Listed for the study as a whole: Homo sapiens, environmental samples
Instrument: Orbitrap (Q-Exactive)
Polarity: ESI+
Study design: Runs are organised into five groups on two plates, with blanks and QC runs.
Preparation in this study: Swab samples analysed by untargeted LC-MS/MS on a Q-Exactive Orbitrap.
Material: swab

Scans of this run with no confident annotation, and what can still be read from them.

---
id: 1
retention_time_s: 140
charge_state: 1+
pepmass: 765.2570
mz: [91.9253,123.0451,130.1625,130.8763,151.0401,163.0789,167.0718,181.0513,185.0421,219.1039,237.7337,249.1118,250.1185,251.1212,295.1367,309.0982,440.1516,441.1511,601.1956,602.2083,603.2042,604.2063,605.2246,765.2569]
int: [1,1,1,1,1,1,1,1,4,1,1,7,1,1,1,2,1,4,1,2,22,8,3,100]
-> Precursor loses C6H10O5 to 603.2042, C12H20O10 to 441.1511. Peaks explained: 603.2042 C28H36NaO13+, 249.1118 C14H17O4+. [M+Na]+ of C34H46O18; probably Eleutheroside E, COc1cc(C2OCC3C(c4cc(OC)c(OC5OC(CO)C(O)C(O)C5O)c(OC)c4)OCC23)cc(OC)c1OC1OC(CO)C(O)C(O)C1O or a near isomer. Estimated probability 0.77.
Chance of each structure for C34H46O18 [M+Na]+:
  Eleutheroside E, COc1cc(C2OCC3C(c4cc(OC)c(OC5OC(CO)C(O)C(O)C5O)c(OC)c4)OCC23)cc(OC)c1OC1OC(CO)C(O)C(O)C1O (0.77)
  not listed (0.23)

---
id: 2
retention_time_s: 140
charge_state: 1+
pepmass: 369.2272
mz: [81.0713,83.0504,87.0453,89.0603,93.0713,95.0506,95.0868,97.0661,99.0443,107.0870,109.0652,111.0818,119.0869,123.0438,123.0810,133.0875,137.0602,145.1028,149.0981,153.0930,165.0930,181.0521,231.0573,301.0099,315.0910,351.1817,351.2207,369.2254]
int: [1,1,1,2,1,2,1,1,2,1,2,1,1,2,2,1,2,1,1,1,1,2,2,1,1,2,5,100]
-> Fragments: 123.0810 C8H11O+, 109.0652 C7H9O+, 99.0443 C5H7O2+, 89.0603 C4H9O2+. Likely formula C20H32O6 ([M+H]+, ion C20H33O6+).

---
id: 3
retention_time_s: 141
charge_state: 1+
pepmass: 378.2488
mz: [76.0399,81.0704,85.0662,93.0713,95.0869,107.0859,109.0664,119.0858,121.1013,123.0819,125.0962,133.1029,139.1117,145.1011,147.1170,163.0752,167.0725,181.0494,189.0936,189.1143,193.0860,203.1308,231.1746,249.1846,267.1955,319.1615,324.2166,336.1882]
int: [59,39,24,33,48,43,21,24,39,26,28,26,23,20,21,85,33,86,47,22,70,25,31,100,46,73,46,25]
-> Precursor loses 3 H2O to 324.2166. Likely formula C18H35NO7 ([M+H]+, ion C18H36NO7+). This scan alone may not settle the call. Estimated probability 0.78.

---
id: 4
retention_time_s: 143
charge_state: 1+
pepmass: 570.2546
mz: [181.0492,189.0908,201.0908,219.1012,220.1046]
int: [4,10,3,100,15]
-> Fragments: 219.1012 C13H15O3+, 189.0908 C12H13O2+. [M+NH4]+ of C27H36O12; a weak lead is 5'-Methoxyisolariciresinol 3alpha-O-beta-glucopyranoside, COc1cc2c(cc1O)C(c1cc(OC)c(O)c(OC)c1)C(COC1OC(CO)C(O)C(O)C1O)C(CO)C2 or something close to it. Likely class: Lignan glycosides. Estimated probability 0.53.
Chance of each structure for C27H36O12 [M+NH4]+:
  5'-Methoxyisolariciresinol 3alpha-O-beta-glucopyranoside, COc1cc2c(cc1O)C(c1cc(OC)c(O)c(OC)c1)C(COC1OC(CO)C(O)C(O)C1O)C(CO)C2 (0.18)
  Lyoniside, COc1cc(C2c3c(cc(OC)c(O)c3OC)CC(CO)C2COC2OCC(O)C(O)C2O)cc(OC)c1O (0.13)
  not listed (0.69)

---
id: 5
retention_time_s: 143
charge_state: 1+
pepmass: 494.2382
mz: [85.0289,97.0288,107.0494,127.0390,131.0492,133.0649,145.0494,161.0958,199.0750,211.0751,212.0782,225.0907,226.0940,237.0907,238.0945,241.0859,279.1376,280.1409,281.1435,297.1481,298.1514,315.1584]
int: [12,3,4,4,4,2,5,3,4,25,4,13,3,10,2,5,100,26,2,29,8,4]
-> Peaks explained: 297.1481 C19H21O3+, 225.0907 C15H13O2+, 211.0751 C14H11O2+, 85.0289 C4H5O2+. Likely formula C25H32O9 ([M+NH4]+, ion C25H36NO9+).

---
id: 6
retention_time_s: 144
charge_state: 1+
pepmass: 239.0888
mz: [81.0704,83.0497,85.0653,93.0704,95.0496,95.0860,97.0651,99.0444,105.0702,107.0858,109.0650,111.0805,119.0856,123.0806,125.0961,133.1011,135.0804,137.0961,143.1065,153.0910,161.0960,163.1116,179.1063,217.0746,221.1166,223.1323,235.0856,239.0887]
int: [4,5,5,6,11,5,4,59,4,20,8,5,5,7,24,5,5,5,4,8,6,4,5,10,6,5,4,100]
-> Likely formula C10H16O5 ([M+Na]+, ion C10H16NaO5+). Estimated probability 0.86.

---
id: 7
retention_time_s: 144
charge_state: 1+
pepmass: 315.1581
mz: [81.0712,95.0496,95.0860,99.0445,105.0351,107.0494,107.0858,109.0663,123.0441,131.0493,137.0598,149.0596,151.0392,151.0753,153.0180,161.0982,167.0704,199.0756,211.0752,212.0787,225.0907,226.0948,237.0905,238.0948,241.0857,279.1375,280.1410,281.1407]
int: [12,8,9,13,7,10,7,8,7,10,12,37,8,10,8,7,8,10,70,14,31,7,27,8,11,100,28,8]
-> Precursor loses 2 H2O to 279.1375. Fragments: 279.1375 C19H19O2+, 237.0905 C16H13O2+, 225.0907 C15H13O2+, 211.0752 C14H11O2+, 149.0596 C9H9O2+, 99.0445 C5H7O2+. [M+H]+ of C19H22O4; a weak lead is Oc1ccc2cc1Oc1ccc(cc1)CCC(O)CC(O)CC2 or something close to it. Estimated probability 0.50.
Chance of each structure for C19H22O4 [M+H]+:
  Oc1ccc2cc1Oc1ccc(cc1)CCC(O)CC(O)CC2 (0.27)
  Oc1ccc2cc1Oc1ccc(cc1)CCCCC(O)C(O)C2 (in silico) (0.04)
  Oc1ccc2cc1Oc1ccc(cc1)C(O)CCCC(O)CC2 (0.04)
  Oc1ccc2cc1Oc1ccc(cc1)C(O)CC(O)CCCC2 (0.03)
  not listed (0.62)

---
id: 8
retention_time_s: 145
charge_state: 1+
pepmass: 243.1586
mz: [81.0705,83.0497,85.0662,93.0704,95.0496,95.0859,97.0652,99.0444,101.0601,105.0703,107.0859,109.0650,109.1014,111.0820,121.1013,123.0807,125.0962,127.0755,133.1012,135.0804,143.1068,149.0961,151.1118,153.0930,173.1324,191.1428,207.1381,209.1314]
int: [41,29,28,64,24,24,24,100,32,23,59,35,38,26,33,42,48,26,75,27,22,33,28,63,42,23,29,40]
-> Precursor loses 2 H2O to 207.1381. Assigned ions: 133.1012 C10H13+, 125.0962 C8H13O+, 123.0807 C8H11O+, 107.0859 C8H11+, 99.0444 C5H7O2+, 93.0704 C7H9+. Likely formula C13H22O4 ([M+H]+, ion C13H23O4+). Estimated probability 0.88.

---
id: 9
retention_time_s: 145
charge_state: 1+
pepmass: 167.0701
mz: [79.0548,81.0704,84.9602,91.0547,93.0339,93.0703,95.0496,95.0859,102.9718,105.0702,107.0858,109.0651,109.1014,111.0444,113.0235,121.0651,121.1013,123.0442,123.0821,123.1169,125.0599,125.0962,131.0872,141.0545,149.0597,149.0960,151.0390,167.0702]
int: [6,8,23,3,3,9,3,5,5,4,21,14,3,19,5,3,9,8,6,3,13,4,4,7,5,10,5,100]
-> Precursor loses H2O to 149.0597, C2H2O to 125.0599, C2H2O3 to 93.0703, C3H2O3 to 81.0704. Fragments: 111.0444 C6H7O2+, 109.0651 C7H9O+. Composition C9H11O3+; not identified further. Estimated probability 1.00.
Chance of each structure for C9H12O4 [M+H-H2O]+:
  3,4,5-Trimethoxyphenol, COc1cc(O)cc(OC)c1OC (0.06)
  COc1cc(CO)cc(OC)c1O (0.05)
  not listed (0.89)

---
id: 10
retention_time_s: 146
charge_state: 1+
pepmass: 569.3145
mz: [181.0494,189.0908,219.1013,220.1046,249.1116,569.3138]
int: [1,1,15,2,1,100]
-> Likely dodecaethylene glycol, OCCOCCOCCOCCOCCOCCOCCOCCOCCOCCOCCOCCO (C24H50O13, [M+Na]+). This ion alone may not settle the call. Estimated probability 0.78.

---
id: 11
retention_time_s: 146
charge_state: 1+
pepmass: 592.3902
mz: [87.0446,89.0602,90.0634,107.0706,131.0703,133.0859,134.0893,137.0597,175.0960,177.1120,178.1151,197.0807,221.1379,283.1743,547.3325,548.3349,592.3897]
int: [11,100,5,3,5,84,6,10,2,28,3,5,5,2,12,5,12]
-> Precursor loses C2H7N to 547.3325. Fragment formulas: 177.1120 C8H17O4+, 133.0859 C6H13O3+, 89.0602 C4H9O2+. Likely formula C26H54O13 ([M+NH4]+, ion C26H58NO13+). Estimated probability 0.77.
Chance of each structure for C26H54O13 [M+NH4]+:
  CCOCCOCCOCCOCCOCCOCCOCCOCCOCCOCCOCCOCCO (0.43)
  OCCOCCOCCOCCOCCOCCCCOCCOCCOCCOCCOCCOCCO (0.05)
  not listed (0.52)

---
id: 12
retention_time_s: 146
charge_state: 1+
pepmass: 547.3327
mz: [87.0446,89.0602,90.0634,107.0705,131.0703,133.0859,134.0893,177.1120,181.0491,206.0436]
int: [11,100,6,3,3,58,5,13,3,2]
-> Fragment formulas: 177.1120 C8H17O4+, 133.0859 C6H13O3+, 89.0602 C4H9O2+, 87.0446 C4H7O2+. Likely dodecaethylene glycol, OCCOCCOCCOCCOCCOCCOCCOCCOCCOCCOCCOCCO (C24H50O13, [M+H]+). Likely class: Organooxygen compounds. Estimated probability 0.84.
Chance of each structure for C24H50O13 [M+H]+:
  dodecaethylene glycol, OCCOCCOCCOCCOCCOCCOCCOCCOCCOCCOCCOCCO (0.84)
  not listed (0.16)

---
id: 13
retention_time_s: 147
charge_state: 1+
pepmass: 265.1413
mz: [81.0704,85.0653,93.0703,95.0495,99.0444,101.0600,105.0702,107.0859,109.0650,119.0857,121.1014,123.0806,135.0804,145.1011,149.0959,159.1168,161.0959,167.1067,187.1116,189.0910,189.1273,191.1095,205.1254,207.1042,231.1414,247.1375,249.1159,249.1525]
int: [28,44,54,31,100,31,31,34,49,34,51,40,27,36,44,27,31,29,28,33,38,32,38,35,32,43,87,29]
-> Small ions: 121.1014 C9H13+, 109.0650 C7H9O+, 99.0444 C5H7O2+, 93.0703 C7H9+, 85.0653 C5H9O+. No confident formula. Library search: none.

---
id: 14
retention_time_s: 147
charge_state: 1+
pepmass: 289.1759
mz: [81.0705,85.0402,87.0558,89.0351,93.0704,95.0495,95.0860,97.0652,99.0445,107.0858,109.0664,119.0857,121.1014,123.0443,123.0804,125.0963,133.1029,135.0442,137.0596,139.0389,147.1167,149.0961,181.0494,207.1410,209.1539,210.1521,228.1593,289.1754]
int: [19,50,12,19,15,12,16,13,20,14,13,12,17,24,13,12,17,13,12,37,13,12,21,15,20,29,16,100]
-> Likely formula C13H24N2O5 ([M+H]+, ion C13H25N2O5+). This scan alone may not settle the call. Estimated probability 0.85.
Chance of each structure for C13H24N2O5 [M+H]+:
  5-amino-2-(3-hydroxyoctanoylamino)-5-oxopentanoic acid, CCCCCC(O)CC(=O)NC(CCC(N)=O)C(=O)O (in silico) (0.11)
  not listed (0.89)

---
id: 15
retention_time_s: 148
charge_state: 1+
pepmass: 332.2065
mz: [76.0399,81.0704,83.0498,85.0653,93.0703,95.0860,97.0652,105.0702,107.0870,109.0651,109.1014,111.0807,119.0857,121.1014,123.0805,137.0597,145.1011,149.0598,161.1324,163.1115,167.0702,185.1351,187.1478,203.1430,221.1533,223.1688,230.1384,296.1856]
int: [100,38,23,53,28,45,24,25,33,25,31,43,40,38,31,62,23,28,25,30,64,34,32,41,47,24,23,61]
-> Precursor loses 2 H2O to 296.1856. Fragment formulas: 296.1856 C16H26NO4+, 221.1533 C14H21O2+, 167.0702 C9H11O3+, 137.0597 C8H9O2+, 85.0653 C5H9O+, 76.0399 C2H6NO2+. Best ion formula, uncertain: C16H30NO6+. Estimated probability 0.59.
